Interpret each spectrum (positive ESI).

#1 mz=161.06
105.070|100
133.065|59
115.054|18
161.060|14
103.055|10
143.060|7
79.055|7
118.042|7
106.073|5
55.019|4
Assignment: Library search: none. Formula: undetermined. Low-mass fragments fit 115.054 C9H7+, 105.070 C8H9+, 103.055 C8H7+, 79.055 C6H7+. Retention 190 s.

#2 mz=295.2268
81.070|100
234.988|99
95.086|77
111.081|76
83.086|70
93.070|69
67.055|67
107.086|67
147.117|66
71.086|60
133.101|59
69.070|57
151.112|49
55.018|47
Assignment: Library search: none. Formula: undetermined. Low-mass fragments fit 111.081 C7H11O+, 107.086 C8H11+, 95.086 C7H11+, 93.070 C7H9+, 83.086 C6H11+, 81.070 C6H9+, 71.086 C5H11+, 67.055 C5H7+. Retention 212 s.

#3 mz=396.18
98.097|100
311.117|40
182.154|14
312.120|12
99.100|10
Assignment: Tentatively CC(C)CC(=O)N1CCCC(COc2cccc3c2C(N)=NS(=O)(=O)N3)C1 (C18H26N4O4S, [M+H]+). What was isolated is the M+1 isotope of that ion. Retention 192 s.

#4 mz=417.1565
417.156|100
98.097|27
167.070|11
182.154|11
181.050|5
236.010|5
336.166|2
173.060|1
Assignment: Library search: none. Formula: undetermined. Low-mass fragments fit 98.097 C6H12N+. Retention 192 s.

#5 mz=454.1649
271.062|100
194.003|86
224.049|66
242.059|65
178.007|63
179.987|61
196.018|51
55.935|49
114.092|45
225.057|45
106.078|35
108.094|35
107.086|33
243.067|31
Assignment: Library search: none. Formula: undetermined. Low-mass fragments fit 114.092 C6H12NO+, 107.086 C8H11+. Retention 181 s.

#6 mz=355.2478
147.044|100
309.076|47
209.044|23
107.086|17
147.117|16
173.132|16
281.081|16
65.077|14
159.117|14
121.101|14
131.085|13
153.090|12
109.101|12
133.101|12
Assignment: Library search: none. Formula: undetermined. Low-mass fragments fit 131.085 C10H11+, 109.101 C8H13+, 107.086 C8H11+. Retention 185 s.

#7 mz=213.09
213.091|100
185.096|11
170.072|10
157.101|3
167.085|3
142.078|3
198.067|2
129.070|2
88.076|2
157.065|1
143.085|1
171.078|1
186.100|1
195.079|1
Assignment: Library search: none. Formula: undetermined. Low-mass fragments fit 157.101 C12H13+, 143.085 C11H11+, 129.070 C10H9+, 88.076 C4H10NO+. Retention 203 s.

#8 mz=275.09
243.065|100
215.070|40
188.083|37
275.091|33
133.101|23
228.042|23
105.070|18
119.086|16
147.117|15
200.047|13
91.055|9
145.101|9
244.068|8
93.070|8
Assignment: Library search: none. Formula: undetermined. Low-mass fragments fit 119.086 C9H11+, 105.070 C8H9+, 93.070 C7H9+, 91.055 C7H7+. Retention 202 s.

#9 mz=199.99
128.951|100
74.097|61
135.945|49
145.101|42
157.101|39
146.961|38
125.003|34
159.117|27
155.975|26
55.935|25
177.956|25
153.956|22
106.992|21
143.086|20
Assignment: Reads as iron adduct ion (FeC4H13O3Cl+). Retention 210 s.

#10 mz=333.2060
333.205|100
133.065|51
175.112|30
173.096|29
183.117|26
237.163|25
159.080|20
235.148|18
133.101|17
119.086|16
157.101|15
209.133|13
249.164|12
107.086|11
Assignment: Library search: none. Formula: undetermined. Low-mass fragments fit 157.101 C12H13+, 119.086 C9H11+, 107.086 C8H11+. Retention 196 s.

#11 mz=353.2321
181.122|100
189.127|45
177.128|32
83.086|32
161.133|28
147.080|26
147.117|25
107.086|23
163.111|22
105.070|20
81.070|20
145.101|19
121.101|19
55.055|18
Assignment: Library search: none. Formula: undetermined. Low-mass fragments fit 107.086 C8H11+, 105.070 C8H9+, 83.086 C6H11+, 81.070 C6H9+. Retention 192 s.

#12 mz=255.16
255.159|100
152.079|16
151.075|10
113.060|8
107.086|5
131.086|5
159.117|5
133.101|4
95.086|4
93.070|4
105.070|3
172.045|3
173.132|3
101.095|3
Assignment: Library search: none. Formula: undetermined. Low-mass fragments fit 113.060 C6H9O2+, 107.086 C8H11+, 105.070 C8H9+, 95.086 C7H11+, 93.070 C7H9+. Retention 181 s.

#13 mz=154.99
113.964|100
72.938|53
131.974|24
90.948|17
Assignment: Reads as inorganic or metal-containing ion. Retention 183 s.

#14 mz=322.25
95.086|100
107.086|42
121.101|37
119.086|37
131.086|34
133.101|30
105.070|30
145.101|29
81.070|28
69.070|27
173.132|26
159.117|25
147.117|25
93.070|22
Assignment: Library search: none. Formula: undetermined. Low-mass fragments fit 173.132 C13H17+, 131.086 C10H11+, 119.086 C9H11+, 107.086 C8H11+, 105.070 C8H9+, 95.086 C7H11+, 81.070 C6H9+, 69.070 C5H9+. Retention 209 s.

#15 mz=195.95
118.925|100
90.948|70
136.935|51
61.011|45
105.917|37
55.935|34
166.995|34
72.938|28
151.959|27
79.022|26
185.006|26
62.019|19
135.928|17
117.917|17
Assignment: Reads as inorganic or metal-containing ion. Retention 196 s.

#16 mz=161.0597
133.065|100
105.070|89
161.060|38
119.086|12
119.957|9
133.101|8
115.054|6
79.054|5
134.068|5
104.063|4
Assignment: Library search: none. Formula: undetermined. Low-mass fragments fit 115.054 C9H7+, 105.070 C8H9+. Retention 212 s.

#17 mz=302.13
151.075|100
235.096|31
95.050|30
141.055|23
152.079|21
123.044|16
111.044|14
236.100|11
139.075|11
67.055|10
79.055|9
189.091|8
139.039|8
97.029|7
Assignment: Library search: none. Formula: undetermined. Low-mass fragments fit 97.029 C5H5O2+, 95.050 C6H7O+, 79.055 C6H7+, 67.055 C5H7+. Retention 181 s.

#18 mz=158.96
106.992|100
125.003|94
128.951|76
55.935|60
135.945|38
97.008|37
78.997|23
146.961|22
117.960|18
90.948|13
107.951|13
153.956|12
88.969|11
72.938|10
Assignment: Reads as inorganic or metal-containing ion. Retention 204 s.

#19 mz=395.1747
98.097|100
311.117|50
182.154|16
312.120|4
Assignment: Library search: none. Formula: undetermined. Low-mass fragments fit 98.097 C6H12N+. Retention 191 s.

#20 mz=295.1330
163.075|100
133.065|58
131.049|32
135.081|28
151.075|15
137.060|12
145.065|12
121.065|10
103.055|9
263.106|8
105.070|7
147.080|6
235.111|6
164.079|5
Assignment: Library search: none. Formula: undetermined. Low-mass fragments fit 135.081 C9H11O+, 121.065 C8H9O+, 105.070 C8H9+, 103.055 C8H7+. Retention 194 s.

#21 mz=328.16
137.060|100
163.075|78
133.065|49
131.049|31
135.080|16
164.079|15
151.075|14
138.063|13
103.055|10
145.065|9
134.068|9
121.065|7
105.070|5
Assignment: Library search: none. Formula: undetermined. Low-mass fragments fit 121.065 C8H9O+, 105.070 C8H9+, 103.055 C8H7+. Retention 193 s.

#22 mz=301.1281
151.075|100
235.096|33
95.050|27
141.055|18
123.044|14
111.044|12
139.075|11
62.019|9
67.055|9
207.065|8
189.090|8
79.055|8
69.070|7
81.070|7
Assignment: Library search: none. Formula: undetermined. Low-mass fragments fit 141.055 C7H9O3+, 123.044 C7H7O2+, 111.044 C6H7O2+, 95.050 C6H7O+, 81.070 C6H9+, 79.055 C6H7+, 69.070 C5H9+, 67.055 C5H7+. Retention 184 s.

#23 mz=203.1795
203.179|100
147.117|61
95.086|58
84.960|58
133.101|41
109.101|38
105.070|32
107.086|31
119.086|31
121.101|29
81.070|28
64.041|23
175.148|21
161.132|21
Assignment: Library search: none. Formula: undetermined. Low-mass fragments fit 119.086 C9H11+, 109.101 C8H13+, 107.086 C8H11+, 105.070 C8H9+, 95.086 C7H11+, 81.070 C6H9+. Retention 211 s.

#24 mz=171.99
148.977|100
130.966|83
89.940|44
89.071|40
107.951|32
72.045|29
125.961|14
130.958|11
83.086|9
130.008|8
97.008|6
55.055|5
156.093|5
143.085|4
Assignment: Reads as inorganic or metal-containing ion. Retention 206 s.

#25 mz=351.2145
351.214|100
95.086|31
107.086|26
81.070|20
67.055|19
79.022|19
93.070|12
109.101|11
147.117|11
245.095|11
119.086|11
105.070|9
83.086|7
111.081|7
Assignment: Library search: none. Formula: undetermined. Low-mass fragments fit 119.086 C9H11+, 109.101 C8H13+, 107.086 C8H11+, 105.070 C8H9+, 95.086 C7H11+, 93.070 C7H9+, 81.070 C6H9+, 67.055 C5H7+. Retention 203 s.

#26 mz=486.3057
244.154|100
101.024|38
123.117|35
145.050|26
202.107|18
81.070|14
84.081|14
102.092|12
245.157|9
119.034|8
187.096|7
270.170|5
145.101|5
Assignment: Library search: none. Formula: undetermined. Low-mass fragments fit 102.092 C5H12NO+, 101.024 C4H5O3+, 84.081 C5H10N+, 81.070 C6H9+. Retention 210 s.

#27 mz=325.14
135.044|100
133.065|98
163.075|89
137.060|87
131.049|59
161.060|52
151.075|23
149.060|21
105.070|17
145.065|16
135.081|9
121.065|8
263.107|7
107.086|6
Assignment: The ion at 163.075 would be the monomer if this is a proton-bound dimer. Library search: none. Formula: undetermined. Low-mass fragments fit 135.081 C9H11O+, 121.065 C8H9O+, 107.086 C8H11+, 105.070 C8H9+. Retention 195 s.

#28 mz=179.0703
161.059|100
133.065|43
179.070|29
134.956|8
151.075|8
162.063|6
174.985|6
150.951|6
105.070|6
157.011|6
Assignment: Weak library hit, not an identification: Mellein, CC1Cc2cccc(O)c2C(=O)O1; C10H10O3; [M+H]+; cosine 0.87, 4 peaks. Formula: undetermined. Low-mass fragments fit 105.070 C8H9+. Retention 212 s.

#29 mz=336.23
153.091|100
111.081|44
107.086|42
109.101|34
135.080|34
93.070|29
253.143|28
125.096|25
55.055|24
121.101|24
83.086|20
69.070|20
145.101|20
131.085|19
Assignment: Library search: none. Formula: undetermined. Low-mass fragments fit 135.080 C9H11O+, 125.096 C8H13O+, 111.081 C7H11O+, 109.101 C8H13+, 107.086 C8H11+, 93.070 C7H9+, 83.086 C6H11+, 55.055 C4H7+. Retention 204 s.

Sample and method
Sample origin: Euphorbiaceae
Instrument: Q-Exactive Plus
Preparation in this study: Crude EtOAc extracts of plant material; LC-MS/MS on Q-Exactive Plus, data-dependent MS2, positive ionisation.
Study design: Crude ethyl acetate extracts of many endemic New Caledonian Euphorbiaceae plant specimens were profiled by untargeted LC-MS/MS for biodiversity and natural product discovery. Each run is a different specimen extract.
Material: plant crude extract
Extract: ethyl acetate
Setting: New Caledonia
Method: Q-Exactive Plus, ddMS2, positive mode
Study: New Caledonian Euphorbiaceae part2
